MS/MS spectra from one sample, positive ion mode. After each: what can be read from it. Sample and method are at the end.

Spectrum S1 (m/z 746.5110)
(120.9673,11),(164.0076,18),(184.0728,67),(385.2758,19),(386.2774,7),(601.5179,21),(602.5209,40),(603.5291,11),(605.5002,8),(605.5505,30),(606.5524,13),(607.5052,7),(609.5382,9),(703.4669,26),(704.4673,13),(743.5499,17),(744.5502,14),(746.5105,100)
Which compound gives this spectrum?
Ion formula probably C41H74NNaO7P+. Estimated probability 0.59. Retention time: 718 s.
Fragment ions: 120.9673: C2H2O4P+ | 164.0076: C2H8NNaO4P+ | 605.5505: C39H73O4+ | 703.4669: C39H69NaO7P+ (loss of C2H5N) | 704.4673: C39H70NaO7P+• | 746.5105: C41H74NNaO7P+ precursor

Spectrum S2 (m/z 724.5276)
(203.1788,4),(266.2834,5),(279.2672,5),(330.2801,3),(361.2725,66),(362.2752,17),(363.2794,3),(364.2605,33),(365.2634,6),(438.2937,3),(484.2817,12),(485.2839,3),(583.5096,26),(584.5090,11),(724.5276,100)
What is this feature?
A weak lead: PE O-36:5, C41H74NO7P, [M+H]+. Estimated probability 0.56. Retention time: 720 s.
Fragment ions: 203.1788: C15H23+ | 266.2834: C18H36N+ | 279.2672: C19H35O+ | 330.2801: C22H36NO+ | 361.2725: C23H37O3+ | 438.2937: C21H45NO6P+ | 484.2817: C25H43NO6P+ | 583.5096: C39H67O3+ | 724.5276: C41H75NO7P+ precursor

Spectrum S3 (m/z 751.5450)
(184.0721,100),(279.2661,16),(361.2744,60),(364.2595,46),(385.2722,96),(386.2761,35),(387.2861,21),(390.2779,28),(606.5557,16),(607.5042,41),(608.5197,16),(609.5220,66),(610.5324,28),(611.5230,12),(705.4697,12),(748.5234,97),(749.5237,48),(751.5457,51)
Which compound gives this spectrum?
Ion formula probably C43H77NO7P+. The selected precursor is its M+1 isotope peak. Estimated probability 0.69. Retention time: 722 s.

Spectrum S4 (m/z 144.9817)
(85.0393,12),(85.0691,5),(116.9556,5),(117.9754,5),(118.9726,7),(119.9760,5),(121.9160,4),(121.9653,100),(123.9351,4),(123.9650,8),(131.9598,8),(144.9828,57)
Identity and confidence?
Likely inorganic or metal-containing ion. Estimated probability 0.80. Retention time: 725 s.

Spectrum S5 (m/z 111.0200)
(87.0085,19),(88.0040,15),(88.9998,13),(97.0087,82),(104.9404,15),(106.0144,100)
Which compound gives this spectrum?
Ion formula probably C2H8O3P+. This scan alone may not settle the call. Much of the strong signal is not assigned to this ion. Retention time: 725 s.

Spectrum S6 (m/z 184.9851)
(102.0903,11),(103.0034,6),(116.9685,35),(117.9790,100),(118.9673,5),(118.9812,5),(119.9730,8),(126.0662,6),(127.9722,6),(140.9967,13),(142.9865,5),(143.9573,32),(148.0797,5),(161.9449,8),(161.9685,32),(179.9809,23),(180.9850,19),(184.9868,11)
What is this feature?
Likely inorganic or metal-containing ion. Estimated probability 0.80. Retention time: 726 s.

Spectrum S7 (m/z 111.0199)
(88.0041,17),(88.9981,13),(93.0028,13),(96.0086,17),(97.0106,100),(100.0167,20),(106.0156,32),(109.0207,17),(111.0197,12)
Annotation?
Ion formula probably C2H8O3P+. This scan alone may not settle the call. Much of the strong signal is not assigned to this ion. Retention time: 729 s.

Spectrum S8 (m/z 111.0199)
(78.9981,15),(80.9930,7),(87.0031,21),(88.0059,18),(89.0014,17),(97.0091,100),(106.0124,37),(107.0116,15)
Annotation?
Ion formula probably C2H8O3P+. This scan alone may not settle the call. Retention time: 730 s.

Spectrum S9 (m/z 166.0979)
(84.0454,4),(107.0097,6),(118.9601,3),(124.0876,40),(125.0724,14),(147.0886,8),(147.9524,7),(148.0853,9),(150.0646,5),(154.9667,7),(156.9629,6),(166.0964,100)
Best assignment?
The ion is C8H12N3O+. This scan alone may not settle the call. Retention time: 731 s.

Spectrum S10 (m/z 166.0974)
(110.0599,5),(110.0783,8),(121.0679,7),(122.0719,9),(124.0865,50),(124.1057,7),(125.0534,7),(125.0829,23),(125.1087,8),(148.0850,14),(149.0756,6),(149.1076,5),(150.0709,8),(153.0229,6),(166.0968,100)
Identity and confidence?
Likely formula C8H11N3O ([M+H]+, ion C8H12N3O+). Retention time: 732 s.

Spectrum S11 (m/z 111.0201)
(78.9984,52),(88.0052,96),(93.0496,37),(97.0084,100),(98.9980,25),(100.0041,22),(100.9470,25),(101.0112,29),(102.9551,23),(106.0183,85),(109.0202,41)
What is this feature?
Ion formula probably C2H8O3P+. This scan alone may not settle the call. Much of the strong signal is not assigned to this ion. Retention time: 734 s.

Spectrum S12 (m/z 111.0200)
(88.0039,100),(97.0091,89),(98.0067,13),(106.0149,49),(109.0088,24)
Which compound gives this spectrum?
Ion formula probably C2H8O3P+. Much of the strong signal is not assigned to this ion. Retention time: 735 s.

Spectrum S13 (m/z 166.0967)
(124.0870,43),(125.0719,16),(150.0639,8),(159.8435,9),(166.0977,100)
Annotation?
The ion is C8H12N3O+. Likely class: Organonitrogen compounds. This scan alone may not settle the call. Estimated probability 0.92. Retention time: 735 s.
Fragment ions: 124.0870: C6H10N3+ (loss of C2H2O) | 166.0977: C8H12N3O+ precursor

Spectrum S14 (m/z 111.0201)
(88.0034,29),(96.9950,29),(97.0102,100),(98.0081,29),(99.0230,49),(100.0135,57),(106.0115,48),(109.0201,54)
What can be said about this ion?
Ion formula probably C2H8O3P+. This scan alone may not settle the call. Much of the strong signal is not assigned to this ion. Retention time: 736 s.

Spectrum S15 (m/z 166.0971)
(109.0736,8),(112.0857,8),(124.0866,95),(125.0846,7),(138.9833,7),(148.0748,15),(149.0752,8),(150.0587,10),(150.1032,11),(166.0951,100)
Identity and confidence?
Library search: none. Ranked ion formulas (unconfirmed): C8H12N3O+ 0.15. Mass differences fit C2H2O to 124.0866. Retention time: 736 s.

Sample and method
Organism or sample type: Mus musculus
Mass spectrometer: Bruker impact HD (Q-TOF)
Study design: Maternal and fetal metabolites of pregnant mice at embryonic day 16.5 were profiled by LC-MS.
Time: embryonic day 16.5
Study: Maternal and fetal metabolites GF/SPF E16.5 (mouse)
